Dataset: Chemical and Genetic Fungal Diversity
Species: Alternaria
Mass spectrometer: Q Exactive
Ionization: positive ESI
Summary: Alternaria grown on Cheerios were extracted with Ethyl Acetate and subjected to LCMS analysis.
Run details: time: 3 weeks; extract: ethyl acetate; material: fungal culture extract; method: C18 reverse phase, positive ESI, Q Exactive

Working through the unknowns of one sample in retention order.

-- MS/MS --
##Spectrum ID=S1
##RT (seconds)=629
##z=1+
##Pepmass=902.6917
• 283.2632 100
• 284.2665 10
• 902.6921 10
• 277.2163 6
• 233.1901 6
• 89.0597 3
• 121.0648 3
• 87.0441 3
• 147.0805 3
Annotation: Tentatively CCCCCCCCCCCCCCCC(=O)OCCOCCOCCOCCOCCOCCOCCOCCOCCOCCOc1ccc(CCCCCCCC)cc1 or a related isomer (C50H92O12, [M+NH4]+).
Chance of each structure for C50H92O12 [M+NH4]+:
- CCCCCCCCCCCCCCCC(=O)OCCOCCOCCOCCOCCOCCOCCOCCOCCOCCOc1ccc(CCCCCCCC)cc1, p=68%
- something else, p=32%

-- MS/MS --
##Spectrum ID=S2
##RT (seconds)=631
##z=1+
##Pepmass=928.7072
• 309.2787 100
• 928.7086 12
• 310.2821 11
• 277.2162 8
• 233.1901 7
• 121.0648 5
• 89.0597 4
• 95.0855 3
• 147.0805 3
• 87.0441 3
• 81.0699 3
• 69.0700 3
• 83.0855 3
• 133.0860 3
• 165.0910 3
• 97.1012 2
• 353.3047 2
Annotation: Best ion formula, uncertain: C52H98NO12+. This ion alone may not settle the call.

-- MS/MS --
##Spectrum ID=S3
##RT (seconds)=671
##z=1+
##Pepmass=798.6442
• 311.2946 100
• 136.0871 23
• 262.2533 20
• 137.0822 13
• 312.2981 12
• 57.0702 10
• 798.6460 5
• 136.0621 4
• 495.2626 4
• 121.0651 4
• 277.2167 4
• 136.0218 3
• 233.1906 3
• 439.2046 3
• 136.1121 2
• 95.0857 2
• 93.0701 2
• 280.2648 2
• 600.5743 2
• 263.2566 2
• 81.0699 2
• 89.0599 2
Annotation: Best ion formula, uncertain: C46H88NO9+. This scan alone may not settle the call.

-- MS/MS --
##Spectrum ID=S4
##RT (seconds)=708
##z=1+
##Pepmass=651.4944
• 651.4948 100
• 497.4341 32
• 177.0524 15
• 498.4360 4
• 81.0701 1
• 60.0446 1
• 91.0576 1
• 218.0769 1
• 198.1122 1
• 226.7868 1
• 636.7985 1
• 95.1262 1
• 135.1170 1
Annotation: Best ion formula, uncertain: C40H68NaO5+. This ion alone may not settle the call.
